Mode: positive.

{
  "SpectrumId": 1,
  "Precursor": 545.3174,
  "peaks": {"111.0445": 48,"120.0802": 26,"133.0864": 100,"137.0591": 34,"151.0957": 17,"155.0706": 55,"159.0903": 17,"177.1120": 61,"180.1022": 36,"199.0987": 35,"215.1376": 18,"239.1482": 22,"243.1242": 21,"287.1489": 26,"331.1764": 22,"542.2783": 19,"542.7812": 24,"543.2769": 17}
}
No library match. Formula: undetermined. Small ions: 155.0706 C8H11O3+, 133.0864 C6H13O3+, 120.0802 C8H10N+, 111.0445 C6H7O2+. Often a marker: 133.0864 (polyethylene glycol unit), 120.0802 (phenylalanine immonium); isomers are possible. Elutes at 279 s.

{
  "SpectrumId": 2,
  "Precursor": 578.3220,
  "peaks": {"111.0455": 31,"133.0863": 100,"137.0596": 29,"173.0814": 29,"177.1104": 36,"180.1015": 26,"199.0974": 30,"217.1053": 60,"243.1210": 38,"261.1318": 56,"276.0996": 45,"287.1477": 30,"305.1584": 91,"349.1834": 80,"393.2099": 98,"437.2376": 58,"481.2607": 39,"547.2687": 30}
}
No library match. Formula: undetermined. Small ions: 133.0863 C6H13O3+. Often a marker: 133.0863 (polyethylene glycol unit); isomers are possible. Elutes at 282 s.

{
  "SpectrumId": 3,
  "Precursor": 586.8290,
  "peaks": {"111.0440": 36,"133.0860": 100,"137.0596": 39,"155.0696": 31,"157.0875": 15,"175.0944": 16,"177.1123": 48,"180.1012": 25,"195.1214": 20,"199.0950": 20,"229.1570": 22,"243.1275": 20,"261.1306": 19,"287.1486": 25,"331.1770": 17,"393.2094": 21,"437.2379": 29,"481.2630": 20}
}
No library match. Formula: undetermined. Small ions: 133.0860 C6H13O3+, 111.0440 C6H7O2+. Often a marker: 133.0860 (polyethylene glycol unit); isomers are possible. Elutes at 285 s.

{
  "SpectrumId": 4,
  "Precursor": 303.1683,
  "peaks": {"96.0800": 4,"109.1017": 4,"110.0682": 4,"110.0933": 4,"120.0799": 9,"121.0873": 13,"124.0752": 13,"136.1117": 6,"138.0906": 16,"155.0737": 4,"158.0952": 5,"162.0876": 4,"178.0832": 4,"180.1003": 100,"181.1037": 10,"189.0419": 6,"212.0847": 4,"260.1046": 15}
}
Best ion formula, uncertain: C17H23N2O3+. This scan alone may not settle the call. Elutes at 265 s.

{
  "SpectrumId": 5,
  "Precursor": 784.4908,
  "peaks": {"131.0703": [9, "C6H11O3+"],"133.0862": [100, "C6H13O3+"],"134.0895": 9,"159.1013": 4,"175.0968": [12, "C8H15O4+"],"177.1119": [63, "C8H17O4+"],"178.1156": 5,"219.1218": [5, "C10H19O5+"],"221.1390": [13, "C10H21O5+"],"265.1652": [8, "C12H25O6+"],"309.1895": [7, "C14H29O7+"],"345.1006": 4,"353.2177": 3,"397.2461": 4,"441.2693": 4,"767.4636": [21, "C34H71O18+ loss of NH3"],"768.4686": 8,"784.4919": [21, "C34H74NO18+ (precursor)"]}
}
[M+NH4]+ of C34H70O18; probably HO-PEG17-OH, OCCOCCOCCOCCOCCOCCOCCOCCOCCOCCOCCOCCOCCOCCOCCOCCOCCO or a near isomer. Estimated probability 0.74. Elutes at 270 s.
Structure candidates for C34H70O18 [M+NH4]+, most likely first: HO-PEG17-OH, OCCOCCOCCOCCOCCOCCOCCOCCOCCOCCOCCOCCOCCOCCOCCOCCOCCO: 0.35 | not listed: 0.65

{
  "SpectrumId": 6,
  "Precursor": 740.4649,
  "peaks": {"131.0692": [11, "C6H11O3+"],"133.0860": [100, "C6H13O3+"],"134.0898": 10,"175.0954": [13, "C8H15O4+"],"177.1125": [65, "C8H17O4+"],"178.1152": 9,"219.1230": [6, "C10H19O5+"],"221.1377": [15, "C10H21O5+"],"229.1538": 4,"265.1634": [8, "C12H25O6+"],"309.1903": [7, "C14H29O7+"],"353.2181": [5, "C16H33O8+"],"397.2401": 4,"441.2704": 3,"723.4366": [23, "C32H67O17+ loss of NH3"],"724.4414": 10,"725.4409": 3,"740.4647": [18, "C32H70NO17+ (precursor)"]}
}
Tentatively HO-PEG16-OH, OCCOCCOCCOCCOCCOCCOCCOCCOCCOCCOCCOCCOCCOCCOCCOCCO (C32H66O17, [M+NH4]+). Estimated probability 0.66. Elutes at 264 s.
Structure candidates for C32H66O17 [M+NH4]+, most likely first: HO-PEG16-OH, OCCOCCOCCOCCOCCOCCOCCOCCOCCOCCOCCOCCOCCOCCOCCOCCO: 0.66 | not listed: 0.34

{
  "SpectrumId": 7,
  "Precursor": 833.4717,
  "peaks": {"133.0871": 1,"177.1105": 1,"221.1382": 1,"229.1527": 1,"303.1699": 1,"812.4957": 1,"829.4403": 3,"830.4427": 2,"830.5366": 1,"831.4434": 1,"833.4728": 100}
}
Best ion formula, uncertain: C36H74NaO19+. This ion alone may not settle the call. Elutes at 275 s.

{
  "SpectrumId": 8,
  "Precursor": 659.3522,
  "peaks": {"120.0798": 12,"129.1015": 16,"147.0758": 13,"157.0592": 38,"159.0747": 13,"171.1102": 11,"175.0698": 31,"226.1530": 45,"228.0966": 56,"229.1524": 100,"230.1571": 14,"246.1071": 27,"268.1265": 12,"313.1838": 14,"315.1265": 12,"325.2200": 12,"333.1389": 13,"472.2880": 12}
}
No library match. Formula: undetermined. Small ions: 147.0758 C5H11N2O3+, 120.0798 C8H10N+. Elutes at 267 s.

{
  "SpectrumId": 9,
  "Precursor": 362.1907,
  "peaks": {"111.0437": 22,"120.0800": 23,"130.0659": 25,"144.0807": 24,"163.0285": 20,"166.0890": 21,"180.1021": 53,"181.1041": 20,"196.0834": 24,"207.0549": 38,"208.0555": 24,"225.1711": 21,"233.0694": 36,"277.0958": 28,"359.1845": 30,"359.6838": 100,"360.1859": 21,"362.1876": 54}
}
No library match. Formula: undetermined. Small ions: 144.0807 C10H10N+, 120.0800 C8H10N+. Often a marker: 120.0800 (phenylalanine immonium); isomers are possible. Elutes at 258 s.

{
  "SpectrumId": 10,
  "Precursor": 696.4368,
  "peaks": {"117.0913": 2,"131.0694": [5, "C6H11O3+"],"133.0855": [100, "C6H13O3+"],"134.0881": 7,"175.0956": [8, "C8H15O4+"],"177.1117": [51, "C8H17O4+"],"178.1148": 5,"217.1181": 4,"219.1217": 3,"221.1380": [13, "C10H21O5+"],"265.1642": [8, "C12H25O6+"],"309.1906": [5, "C14H29O7+"],"353.2143": 3,"397.2412": 2,"679.4083": [20, "C30H63O16+ loss of NH3"],"680.4111": 7,"696.4349": [15, "C30H66NO16+ (precursor)"]}
}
Tentatively HO-PEG15-OH, OCCOCCOCCOCCOCCOCCOCCOCCOCCOCCOCCOCCOCCOCCOCCO (C30H62O16, [M+NH4]+). Likely class: Organooxygen compounds. Estimated probability 0.70. Elutes at 257 s.
Structure candidates for C30H62O16 [M+NH4]+, most likely first: HO-PEG15-OH, OCCOCCOCCOCCOCCOCCOCCOCCOCCOCCOCCOCCOCCOCCOCCO: 0.70 | not listed: 0.30

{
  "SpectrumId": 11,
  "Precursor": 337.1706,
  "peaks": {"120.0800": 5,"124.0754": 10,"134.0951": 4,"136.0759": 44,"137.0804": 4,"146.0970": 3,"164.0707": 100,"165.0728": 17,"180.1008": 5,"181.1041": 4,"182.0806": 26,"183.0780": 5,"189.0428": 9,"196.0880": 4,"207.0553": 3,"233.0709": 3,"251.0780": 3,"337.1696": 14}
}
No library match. Formula: undetermined. Small ions: 136.0759 C8H10NO+, 120.0800 C8H10N+. Often a marker: 136.0759 (tyrosine immonium); isomers are possible. Elutes at 253 s.

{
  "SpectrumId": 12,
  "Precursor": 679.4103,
  "peaks": {"113.0623": 3,"120.0799": 4,"131.0698": [6, "C6H11O3+"],"132.0782": 3,"133.0856": [100, "C6H13O3+"],"134.0886": 5,"135.0958": 3,"136.0753": 5,"157.0870": 4,"175.0946": 18,"177.1112": [62, "C8H17O4+"],"178.1128": 4,"180.1013": 4,"219.1232": [7, "C10H19O5+"],"221.1372": [8, "C10H21O5+"],"265.1654": [4, "C12H25O6+"],"309.1891": [5, "C14H29O7+"],"679.4056": [4, "C30H63O16+ (precursor)"]}
}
Tentatively HO-PEG15-OH, OCCOCCOCCOCCOCCOCCOCCOCCOCCOCCOCCOCCOCCOCCOCCO (C30H62O16, [M+H]+). Estimated probability 0.58. Elutes at 258 s.
Structure candidates for C30H62O16 [M+H]+, most likely first: HO-PEG15-OH, OCCOCCOCCOCCOCCOCCOCCOCCOCCOCCOCCOCCOCCOCCOCCO: 0.58 | not listed: 0.42

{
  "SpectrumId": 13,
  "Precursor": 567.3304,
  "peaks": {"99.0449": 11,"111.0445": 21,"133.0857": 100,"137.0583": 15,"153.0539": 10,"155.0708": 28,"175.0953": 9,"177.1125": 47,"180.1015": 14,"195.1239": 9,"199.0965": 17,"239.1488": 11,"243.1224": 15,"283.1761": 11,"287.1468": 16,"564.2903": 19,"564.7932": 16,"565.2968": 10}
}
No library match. Formula: undetermined. Small ions: 155.0708 C8H11O3+, 111.0445 C6H7O2+. Elutes at 282 s.

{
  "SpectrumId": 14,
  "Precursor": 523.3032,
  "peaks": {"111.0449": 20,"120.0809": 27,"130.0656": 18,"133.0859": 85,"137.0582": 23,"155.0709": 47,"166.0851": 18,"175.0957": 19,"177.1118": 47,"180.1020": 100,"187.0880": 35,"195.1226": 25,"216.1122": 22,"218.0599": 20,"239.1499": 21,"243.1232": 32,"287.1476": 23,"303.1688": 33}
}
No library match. Formula: undetermined. Small ions: 155.0709 C8H11O3+, 133.0859 C6H13O3+, 130.0656 C9H8N+, 120.0809 C8H10N+, 111.0449 C6H7O2+. Often a marker: 133.0859 (polyethylene glycol unit), 130.0656 (indole methylene), 120.0809 (phenylalanine immonium); isomers are possible. Elutes at 275 s.

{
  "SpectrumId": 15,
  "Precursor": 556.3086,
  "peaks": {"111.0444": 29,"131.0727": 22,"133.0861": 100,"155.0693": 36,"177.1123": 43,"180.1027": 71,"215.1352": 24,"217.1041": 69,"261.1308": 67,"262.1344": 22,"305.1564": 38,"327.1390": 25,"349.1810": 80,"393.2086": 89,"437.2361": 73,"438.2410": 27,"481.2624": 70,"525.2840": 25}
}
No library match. Formula: undetermined. Small ions: 133.0861 C6H13O3+, 111.0444 C6H7O2+. Often a marker: 133.0861 (polyethylene glycol unit); isomers are possible. Elutes at 280 s.

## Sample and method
Organisms in the study include: Homo sapiens, Rattus norvegicus
Acquired on: maXis
Preparation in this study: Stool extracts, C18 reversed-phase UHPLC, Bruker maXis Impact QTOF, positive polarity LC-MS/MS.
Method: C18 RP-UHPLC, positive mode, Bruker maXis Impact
Material: stool
Data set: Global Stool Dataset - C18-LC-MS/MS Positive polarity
